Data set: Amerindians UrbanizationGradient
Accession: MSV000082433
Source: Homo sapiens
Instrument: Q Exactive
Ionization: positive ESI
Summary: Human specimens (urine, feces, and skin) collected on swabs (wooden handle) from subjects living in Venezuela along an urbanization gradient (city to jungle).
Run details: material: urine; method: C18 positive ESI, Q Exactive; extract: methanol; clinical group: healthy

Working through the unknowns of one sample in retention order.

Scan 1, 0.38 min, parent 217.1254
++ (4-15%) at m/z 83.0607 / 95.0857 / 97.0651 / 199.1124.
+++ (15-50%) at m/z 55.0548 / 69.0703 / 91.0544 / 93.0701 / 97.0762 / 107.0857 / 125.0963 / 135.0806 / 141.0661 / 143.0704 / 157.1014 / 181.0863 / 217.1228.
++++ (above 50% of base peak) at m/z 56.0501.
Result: Small ions: 95.0857 C7H11+, 69.0703 C5H9+, 55.0548 C4H7+.

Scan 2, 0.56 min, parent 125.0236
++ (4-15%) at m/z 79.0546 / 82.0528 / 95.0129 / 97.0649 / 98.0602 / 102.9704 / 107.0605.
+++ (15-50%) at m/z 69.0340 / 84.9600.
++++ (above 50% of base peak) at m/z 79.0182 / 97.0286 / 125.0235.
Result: Ion C6H5O3+, likely [M+H]+ of C6H4O3; structure open. Confidence 0.75.
Peak formulas, by exact mass: 125.0235 precursor | 97.0286 C5H5O2+ | 95.0129 C5H3O2+ | 79.0182 C5H3O+ | 69.0340 C4H5O+
Ranked candidates for C6H4O3 [M+H]+: 6% 2,5-Furandicarboxaldehyde, O=Cc1ccc(C=O)o1 | 4% 6-oxopyran-3-carbaldehyde, O=Cc1ccc(=O)oc1 | 4% 2-(5-oxofuran-2-ylidene)acetaldehyde, O=CC=C1C=CC(=O)O1 | 3% 7,8-dioxabicyclo[4.2.0]octa-1,3,5-trien-2-ol, Oc1cccc2ooc12 | 83% something else

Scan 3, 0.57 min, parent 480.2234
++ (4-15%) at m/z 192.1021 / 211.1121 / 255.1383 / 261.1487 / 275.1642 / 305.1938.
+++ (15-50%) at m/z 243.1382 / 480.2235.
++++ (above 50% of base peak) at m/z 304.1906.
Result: Formula candidates: C24H34NO9+ 0.54. If C24H34NO9+: fragments: 304.1906 C18H26NO3+, 275.1642 C17H23O3+, 261.1487 C16H21O3+, 255.1383 C17H19O2+, 243.1382 C16H19O2+, 211.1121 C15H15O+, 192.1021 C11H14NO2+. Neutral losses: C6H8O6 to 304.1906.

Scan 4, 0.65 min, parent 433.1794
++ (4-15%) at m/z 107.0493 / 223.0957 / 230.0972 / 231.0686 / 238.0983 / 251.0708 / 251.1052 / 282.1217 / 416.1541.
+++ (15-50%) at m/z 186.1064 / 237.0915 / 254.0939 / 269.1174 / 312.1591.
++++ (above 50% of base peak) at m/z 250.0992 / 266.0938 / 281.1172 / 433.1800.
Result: Formula candidates: C22H29N2O5S+ 0.66. If right, neutral C22H28N2O5S, [M+H]+. If C22H29N2O5S+: fragment formulas: 416.1541 C22H26NO5S+, 312.1591 C19H22NO3+, 231.0686 C10H15O4S+, 230.0972 C17H12N+, 223.0957 C12H15O4+, 107.0493 C7H7O+.

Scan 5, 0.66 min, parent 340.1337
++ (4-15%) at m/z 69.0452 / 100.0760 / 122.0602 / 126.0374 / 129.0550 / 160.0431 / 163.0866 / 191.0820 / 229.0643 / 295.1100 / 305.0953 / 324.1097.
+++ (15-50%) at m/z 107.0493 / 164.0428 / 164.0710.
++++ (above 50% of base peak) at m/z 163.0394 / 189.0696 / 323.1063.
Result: Tentatively CC1(C)SC(CNC(=O)C(N)c2ccc(O)cc2)NC1C(=O)O (C15H21N3O4S, [M+H]+). Likely class: Carboxylic acids and derivatives. Confidence 0.70.
Peak formulas, by exact mass: 323.1063 C15H19N2O4S+ | 305.0953 C15H17N2O3S+ | 295.1100 C14H19N2O3S+ | 229.0643 C9H13N2O3S+ | 191.0820 C10H11N2O2+ | 189.0696 C7H13N2O2S+ | 164.0710 C9H10NO2+ | 163.0866 C9H11N2O+ | 163.0394 C9H7O3+ | 160.0431 C6H10NO2S+ | 129.0550 C6H9O3+ | 126.0374 C6H8NS+ | 122.0602 C7H8NO+ | 107.0493 C7H7O+ | 100.0760 C5H10NO+ | 69.0452 C3H5N2+
Ranked candidates for C15H21N3O4S [M+H]+: 70% CC1(C)SC(CNC(=O)C(N)c2ccc(O)cc2)NC1C(=O)O | 30% something else

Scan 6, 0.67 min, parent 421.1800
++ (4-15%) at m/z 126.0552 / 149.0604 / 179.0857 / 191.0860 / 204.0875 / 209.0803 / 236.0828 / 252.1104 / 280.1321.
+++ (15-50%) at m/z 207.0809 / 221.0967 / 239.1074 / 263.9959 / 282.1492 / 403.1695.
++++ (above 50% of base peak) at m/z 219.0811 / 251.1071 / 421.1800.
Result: Formula candidates: C21H29N2O5S+ 0.57. If right, neutral C21H28N2O5S, [M+H]+. If C21H29N2O5S+: peaks explained: 403.1695 C21H27N2O4S+, 282.1492 C18H20NO2+, 280.1321 C18H18NO2+, 263.9959 C11H6NO5S+, 209.0803 C11H13O4+, 204.0875 C8H14NO5+, 149.0604 C9H9O2+, 126.0552 C6H8NO2+. Neutral losses: H2O to 403.1695.

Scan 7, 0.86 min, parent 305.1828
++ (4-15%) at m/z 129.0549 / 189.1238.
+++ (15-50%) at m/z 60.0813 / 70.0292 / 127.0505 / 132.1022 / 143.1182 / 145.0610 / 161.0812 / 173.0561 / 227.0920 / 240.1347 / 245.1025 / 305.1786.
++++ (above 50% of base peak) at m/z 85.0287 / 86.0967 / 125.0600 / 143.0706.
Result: Formula candidates: C12H25N4O5+ 0.11. Small ions: 145.0610 C5H9N2O3+, 86.0967 C5H12N+, 85.0287 C4H5O2+, 70.0292 C3H4NO+, 60.0813 C3H10N+.

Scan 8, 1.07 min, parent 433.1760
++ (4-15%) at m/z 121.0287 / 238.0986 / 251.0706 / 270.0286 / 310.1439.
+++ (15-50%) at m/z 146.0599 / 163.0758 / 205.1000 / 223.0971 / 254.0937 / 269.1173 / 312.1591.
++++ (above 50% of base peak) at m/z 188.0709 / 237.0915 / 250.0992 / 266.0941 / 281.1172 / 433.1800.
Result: Formula candidates: C25H25N2O5+ 0.39.

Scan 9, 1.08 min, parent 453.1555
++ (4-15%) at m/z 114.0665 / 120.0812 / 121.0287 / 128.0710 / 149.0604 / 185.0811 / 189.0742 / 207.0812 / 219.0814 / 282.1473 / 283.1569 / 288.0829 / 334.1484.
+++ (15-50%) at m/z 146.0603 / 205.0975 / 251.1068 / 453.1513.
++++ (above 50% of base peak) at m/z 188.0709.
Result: Formula candidates: C26H21N4O4+ 0.41. Small ions: 120.0812 C8H10N+.

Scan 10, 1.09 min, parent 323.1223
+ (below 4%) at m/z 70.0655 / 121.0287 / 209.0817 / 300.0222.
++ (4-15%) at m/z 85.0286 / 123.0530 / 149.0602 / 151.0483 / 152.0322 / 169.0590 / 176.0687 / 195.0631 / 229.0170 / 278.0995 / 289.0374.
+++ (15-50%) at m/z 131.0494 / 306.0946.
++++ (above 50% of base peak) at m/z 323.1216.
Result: Ion C13H20N2NaO6+, likely [M+Na]+ of C13H20N2O6; structure open. Likely class: Carboxylic acids and derivatives. This scan alone may not settle the call. Confidence 0.87.
Peak formulas, by exact mass: 323.1216 precursor | 306.0946 C13H17NNaO6+ | 278.0995 C12H17NNaO5+ | 209.0817 C11H13O4+ | 195.0631 C8H12NaO4+ | 176.0687 C8H11NNaO2+ | 169.0590 C5H10N2NaO3+ | 152.0322 C5H7NNaO3+ | 151.0483 C5H8N2NaO2+ | 149.0602 C9H9O2+ | 131.0494 C9H7O+ | 123.0530 C4H8N2NaO+ | 121.0287 C7H5O2+ | 85.0286 C4H5O2+ | 70.0655 C4H8N+

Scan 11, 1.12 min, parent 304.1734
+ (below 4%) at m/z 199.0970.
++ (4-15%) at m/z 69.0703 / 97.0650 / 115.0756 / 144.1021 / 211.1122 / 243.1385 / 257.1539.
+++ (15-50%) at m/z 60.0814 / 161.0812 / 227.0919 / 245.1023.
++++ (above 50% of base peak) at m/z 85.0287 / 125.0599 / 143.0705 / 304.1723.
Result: Small ions: 85.0287 C4H5O2+, 69.0703 C5H9+, 60.0814 C3H10N+.

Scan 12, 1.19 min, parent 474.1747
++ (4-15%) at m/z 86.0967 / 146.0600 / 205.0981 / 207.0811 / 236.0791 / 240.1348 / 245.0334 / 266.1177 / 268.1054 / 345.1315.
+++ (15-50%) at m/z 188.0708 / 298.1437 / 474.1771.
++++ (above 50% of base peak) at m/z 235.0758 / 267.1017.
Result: Neutral losses: C5H7NO3 to 345.1315, C6H8O6 to 298.1437.

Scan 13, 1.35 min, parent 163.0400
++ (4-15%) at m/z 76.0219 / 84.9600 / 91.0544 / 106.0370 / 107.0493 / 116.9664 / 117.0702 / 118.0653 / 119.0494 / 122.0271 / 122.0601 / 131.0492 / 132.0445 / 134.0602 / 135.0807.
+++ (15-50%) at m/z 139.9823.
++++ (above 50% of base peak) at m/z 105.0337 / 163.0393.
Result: Formula candidates: C9H7O3+ 0.28. Small ions: 91.0544 C7H7+.

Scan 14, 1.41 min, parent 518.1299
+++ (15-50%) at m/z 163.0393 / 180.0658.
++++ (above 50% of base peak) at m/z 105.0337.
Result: Formula candidates: C24H24NO12+ 0.57. If C24H24NO12+: peaks explained: 180.0658 C9H10NO3+, 163.0393 C9H7O3+, 105.0337 C7H5O+.

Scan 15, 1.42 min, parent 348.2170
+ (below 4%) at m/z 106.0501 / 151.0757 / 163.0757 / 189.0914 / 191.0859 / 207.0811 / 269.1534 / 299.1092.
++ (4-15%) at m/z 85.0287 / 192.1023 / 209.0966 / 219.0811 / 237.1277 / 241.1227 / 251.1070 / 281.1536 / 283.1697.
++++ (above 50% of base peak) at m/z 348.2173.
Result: Tentative composition C20H30NO4+. Confidence 0.76.
Peak formulas, by exact mass: 348.2173 precursor | 283.1697 C19H23O2+ | 281.1536 C19H21O2+ | 269.1534 C18H21O2+ | 237.1277 C17H17O+ | 192.1023 C11H14NO2+ | 191.0859 C15H11+ | 189.0914 C12H13O2+ | 163.0757 C10H11O2+ | 151.0757 C9H11O2+ | 106.0501 C3H8NO3+ | 85.0287 C4H5O2+

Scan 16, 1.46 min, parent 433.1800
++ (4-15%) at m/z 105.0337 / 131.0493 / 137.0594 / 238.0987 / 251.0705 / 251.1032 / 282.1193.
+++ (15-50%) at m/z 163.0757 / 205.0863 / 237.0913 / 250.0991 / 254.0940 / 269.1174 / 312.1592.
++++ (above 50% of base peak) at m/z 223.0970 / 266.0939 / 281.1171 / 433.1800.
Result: Formula candidates: C22H29N2O5S+ 0.43.

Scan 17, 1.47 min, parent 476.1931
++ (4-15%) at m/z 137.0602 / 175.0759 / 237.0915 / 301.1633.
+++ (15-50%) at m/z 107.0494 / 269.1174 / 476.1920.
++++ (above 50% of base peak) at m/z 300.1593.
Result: Tentative composition C24H30NO9+. Confidence 0.80.
Peak formulas, by exact mass: 476.1920 precursor | 300.1593 C18H22NO3+ | 269.1174 C17H17O3+ | 237.0915 C16H13O2+ | 175.0759 C11H11O2+ | 137.0602 C8H9O2+ | 107.0494 C7H7O+
Ranked candidates for C24H29NO9 [M+H]+: 16% COc1ccc2c3c1OC1C(OC(=O)OCC4OC(O)C(O)C4O)=CCC4C(C2)N(C)CCC314 | 84% something else

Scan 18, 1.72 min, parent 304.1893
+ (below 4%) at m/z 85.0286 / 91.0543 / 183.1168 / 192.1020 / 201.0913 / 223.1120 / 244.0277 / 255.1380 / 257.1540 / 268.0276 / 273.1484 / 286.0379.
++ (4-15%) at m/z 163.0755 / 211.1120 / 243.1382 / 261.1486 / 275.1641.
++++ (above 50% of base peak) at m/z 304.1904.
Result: Formula candidates: C18H26NO3+ 0.77. If right, neutral C18H25NO3, [M+H]+. If C18H26NO3+: fragments: 275.1641 C17H23O3+, 273.1484 C17H21O3+, 261.1486 C16H21O3+, 257.1540 C17H21O2+, 255.1380 C17H19O2+, 243.1382 C16H19O2+, 223.1120 C16H15O+, 211.1120 C15H15O+, 201.0913 C13H13O2+, 192.1020 C11H14NO2+, 183.1168 C14H15+, 163.0755 C10H11O2+, 91.0543 C7H7+, 85.0286 C4H5O2+. Neutral losses: CH5N to 273.1484.

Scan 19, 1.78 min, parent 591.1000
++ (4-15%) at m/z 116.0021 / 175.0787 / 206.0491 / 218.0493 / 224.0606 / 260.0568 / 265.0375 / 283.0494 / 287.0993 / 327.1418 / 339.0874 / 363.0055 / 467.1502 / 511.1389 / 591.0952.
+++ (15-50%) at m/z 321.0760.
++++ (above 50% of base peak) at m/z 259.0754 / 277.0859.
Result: Formula candidates: C18H29N2O16P2+ 0.23.

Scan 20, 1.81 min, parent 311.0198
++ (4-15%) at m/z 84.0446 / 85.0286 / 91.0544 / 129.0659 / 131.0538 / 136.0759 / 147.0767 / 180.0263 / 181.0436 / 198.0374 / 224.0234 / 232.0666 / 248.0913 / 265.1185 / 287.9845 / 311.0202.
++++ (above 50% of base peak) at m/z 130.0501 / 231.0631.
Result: Neutral losses: SO3 to 231.0631. Small ions: 130.0501 C5H8NO3+, 129.0659 C5H9N2O2+, 91.0544 C7H7+, 85.0286 C4H5O2+, 84.0446 C4H6NO+.

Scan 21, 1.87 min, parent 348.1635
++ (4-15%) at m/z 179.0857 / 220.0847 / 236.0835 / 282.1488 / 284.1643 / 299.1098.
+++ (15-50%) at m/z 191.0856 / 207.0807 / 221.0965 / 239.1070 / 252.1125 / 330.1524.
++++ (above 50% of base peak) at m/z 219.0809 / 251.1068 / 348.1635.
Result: Formula candidates: C19H26NO3S+ 0.64. If right, neutral C19H25NO3S, [M+H]+. If C19H26NO3S+: peaks explained: 330.1524 C19H24NO2S+, 299.1098 C18H19O2S+, 284.1643 C18H22NO2+, 282.1488 C18H20NO2+, 251.1068 C17H15O2+, 239.1070 C16H15O2+, 221.0965 C16H13O+, 219.0809 C16H11O+, 191.0856 C15H11+, 179.0857 C14H11+. Neutral losses: H2O to 330.1524.

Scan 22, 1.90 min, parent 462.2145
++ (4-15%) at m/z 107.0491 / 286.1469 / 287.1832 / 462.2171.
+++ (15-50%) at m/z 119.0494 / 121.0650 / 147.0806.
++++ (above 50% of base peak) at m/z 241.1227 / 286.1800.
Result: No annotation.

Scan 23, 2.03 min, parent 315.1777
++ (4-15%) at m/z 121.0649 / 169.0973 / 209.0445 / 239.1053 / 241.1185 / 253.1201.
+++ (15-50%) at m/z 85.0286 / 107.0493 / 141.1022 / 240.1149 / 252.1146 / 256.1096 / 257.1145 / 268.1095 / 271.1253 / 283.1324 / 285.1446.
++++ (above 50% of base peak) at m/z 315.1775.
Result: Small ions: 85.0286 C4H5O2+.

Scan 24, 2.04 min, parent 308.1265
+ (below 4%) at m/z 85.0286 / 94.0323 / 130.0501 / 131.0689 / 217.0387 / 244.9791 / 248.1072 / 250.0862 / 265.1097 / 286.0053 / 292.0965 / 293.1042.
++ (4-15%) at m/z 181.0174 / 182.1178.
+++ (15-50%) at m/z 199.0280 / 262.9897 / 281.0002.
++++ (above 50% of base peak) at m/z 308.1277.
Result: Small ions: 130.0501 C5H8NO3+, 85.0286 C4H5O2+.

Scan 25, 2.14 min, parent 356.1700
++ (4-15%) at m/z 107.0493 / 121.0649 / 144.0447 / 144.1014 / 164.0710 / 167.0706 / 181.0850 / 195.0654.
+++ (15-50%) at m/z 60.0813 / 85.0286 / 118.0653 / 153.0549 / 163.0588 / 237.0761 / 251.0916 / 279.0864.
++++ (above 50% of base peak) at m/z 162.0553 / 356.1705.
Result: Tentative composition C17H26NO7+. This scan alone may not settle the call. Confidence 0.81.
Peak formulas, by exact mass: 356.1705 precursor | 279.0864 C14H15O6+ | 251.0916 C13H15O5+ | 237.0761 C12H13O5+ | 195.0654 C10H11O4+ | 167.0706 C9H11O3+ | 164.0710 C9H10NO2+ | 162.0553 C9H8NO2+ | 153.0549 C8H9O3+ | 144.1014 C7H14NO2+ | 144.0447 C9H6NO+ | 121.0649 C8H9O+ | 118.0653 C8H8N+ | 107.0493 C7H7O+ | 85.0286 C4H5O2+ | 60.0813 C3H10N+
Ranked candidates for C17H25NO7 [M+H]+: 14% C[N+](C)(C)CC(CC(=O)[O-])OC(=O)CCCCc1ccc(C(=O)O)o1 (in silico) | 86% something else
